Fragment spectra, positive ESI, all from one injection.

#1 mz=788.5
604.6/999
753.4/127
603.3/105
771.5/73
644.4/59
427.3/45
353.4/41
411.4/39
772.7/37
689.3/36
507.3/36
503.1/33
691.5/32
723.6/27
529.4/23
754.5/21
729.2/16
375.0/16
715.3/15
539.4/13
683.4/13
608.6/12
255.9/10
Best ion formula, uncertain: C42H79NO10P+. A better scan would help confirm this. Confidence 0.73. RT = 3854 s Energy setting: 35.

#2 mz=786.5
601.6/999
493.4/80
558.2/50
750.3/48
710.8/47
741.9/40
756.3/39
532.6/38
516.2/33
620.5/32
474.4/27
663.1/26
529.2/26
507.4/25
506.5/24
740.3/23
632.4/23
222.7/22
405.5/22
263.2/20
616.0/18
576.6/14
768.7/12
Best ion formula, uncertain: C42H77NO10P+. A better scan would help confirm this. RT = 3857 s Energy setting: 35.

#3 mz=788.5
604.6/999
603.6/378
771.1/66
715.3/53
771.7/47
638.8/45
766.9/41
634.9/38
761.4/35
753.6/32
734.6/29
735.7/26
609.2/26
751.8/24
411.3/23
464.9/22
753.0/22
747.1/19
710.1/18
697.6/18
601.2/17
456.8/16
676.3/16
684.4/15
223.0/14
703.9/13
Best ion formula, uncertain: C42H79NO10P+. A better scan would help confirm this. RT = 3820 s Energy setting: 35.

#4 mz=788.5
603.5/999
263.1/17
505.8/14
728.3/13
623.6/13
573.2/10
Best ion formula, uncertain: C42H79NO10P+. A better scan would help confirm this. Confidence 0.73. The spectrum may be mixed. RT = 3875 s Energy setting: 35.

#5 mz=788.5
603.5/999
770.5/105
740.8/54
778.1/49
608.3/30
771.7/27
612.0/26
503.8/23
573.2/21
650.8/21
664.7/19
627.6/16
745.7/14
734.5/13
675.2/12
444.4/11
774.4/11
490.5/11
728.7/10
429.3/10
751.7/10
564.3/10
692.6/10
Best ion formula, uncertain: C42H79NO10P+. A better scan would help confirm this. Confidence 0.77. RT = 3827 s Energy setting: 35.

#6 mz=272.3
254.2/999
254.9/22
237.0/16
Ion formula C16H34NO2+; adduct and structure open. A better scan would help confirm this. RT = 3836 s Energy setting: 35.

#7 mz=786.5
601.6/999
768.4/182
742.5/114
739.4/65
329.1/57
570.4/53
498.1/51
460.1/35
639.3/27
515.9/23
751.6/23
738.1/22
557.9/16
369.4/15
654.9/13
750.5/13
Best ion formula, uncertain: C42H77NO10P+. A better scan would help confirm this. RT = 3886 s Energy setting: 35.

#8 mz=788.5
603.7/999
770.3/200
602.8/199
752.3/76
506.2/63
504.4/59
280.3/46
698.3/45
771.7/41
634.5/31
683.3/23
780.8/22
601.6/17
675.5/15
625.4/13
Best ion formula, uncertain: C42H79NO10P+. A better scan would help confirm this. RT = 3824 s Energy setting: 35.

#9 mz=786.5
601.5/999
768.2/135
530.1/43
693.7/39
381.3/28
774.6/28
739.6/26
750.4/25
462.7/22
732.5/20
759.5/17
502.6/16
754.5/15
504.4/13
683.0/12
Ion C42H77NO10P+, likely [M+H]+ of C42H76NO10P; structure open. Confidence 0.79. RT = 3882 s Energy setting: 35.

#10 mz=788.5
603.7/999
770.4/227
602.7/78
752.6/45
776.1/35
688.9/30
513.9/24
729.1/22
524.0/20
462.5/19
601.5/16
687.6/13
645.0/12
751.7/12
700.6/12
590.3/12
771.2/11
Best ion formula, uncertain: C42H79NO10P+. A better scan would help confirm this. The spectrum may be mixed. RT = 3801 s Energy setting: 35.

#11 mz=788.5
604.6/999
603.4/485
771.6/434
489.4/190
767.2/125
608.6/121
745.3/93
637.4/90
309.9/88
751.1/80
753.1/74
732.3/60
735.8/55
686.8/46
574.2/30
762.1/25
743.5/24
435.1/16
Best ion formula, uncertain: C42H79NO10P+. A better scan would help confirm this. RT = 3799 s Energy setting: 35.

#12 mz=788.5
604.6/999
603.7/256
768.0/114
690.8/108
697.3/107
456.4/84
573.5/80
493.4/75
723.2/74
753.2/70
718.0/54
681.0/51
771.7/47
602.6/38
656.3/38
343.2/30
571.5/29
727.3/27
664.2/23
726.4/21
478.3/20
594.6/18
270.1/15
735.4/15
Best ion formula, uncertain: C42H79NO10P+. A better scan would help confirm this. RT = 3856 s Energy setting: 35.

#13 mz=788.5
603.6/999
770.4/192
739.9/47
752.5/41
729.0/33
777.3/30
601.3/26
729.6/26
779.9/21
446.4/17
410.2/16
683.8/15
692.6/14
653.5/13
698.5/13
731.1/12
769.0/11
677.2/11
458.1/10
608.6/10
Best ion formula, uncertain: C42H79NO10P+. A better scan would help confirm this. Confidence 0.74. The spectrum may be mixed. RT = 3803 s Energy setting: 35.

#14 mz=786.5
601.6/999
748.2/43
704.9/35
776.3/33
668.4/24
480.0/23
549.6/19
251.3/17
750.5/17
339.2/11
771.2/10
Tentatively the lipid PS 36:3 (C42H76NO10P, [M+H]+). A better scan would help confirm this. Confidence 0.70. RT = 3855 s Energy setting: 35.

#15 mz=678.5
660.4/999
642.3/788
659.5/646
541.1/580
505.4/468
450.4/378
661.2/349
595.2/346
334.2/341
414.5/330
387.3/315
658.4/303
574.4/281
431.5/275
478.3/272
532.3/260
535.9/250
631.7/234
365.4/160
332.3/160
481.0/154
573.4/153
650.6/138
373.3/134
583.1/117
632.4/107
Best ion formula, uncertain: C36H73NO8P+. RT = 3837 s Energy setting: 35.

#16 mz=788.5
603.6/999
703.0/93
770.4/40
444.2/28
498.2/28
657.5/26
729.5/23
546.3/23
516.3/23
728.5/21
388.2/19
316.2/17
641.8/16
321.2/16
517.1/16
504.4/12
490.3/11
Best ion formula, uncertain: C42H79NO10P+. A better scan would help confirm this. Confidence 0.73. The spectrum may be mixed. RT = 3877 s Energy setting: 35.

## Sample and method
Listed for the study as a whole: food metagenome, blank sample
Acquired on: LTQ-FT (Thermo Fisher Scientific)
Sample metadata: food: Bread; organism: food metagenome
Dataset: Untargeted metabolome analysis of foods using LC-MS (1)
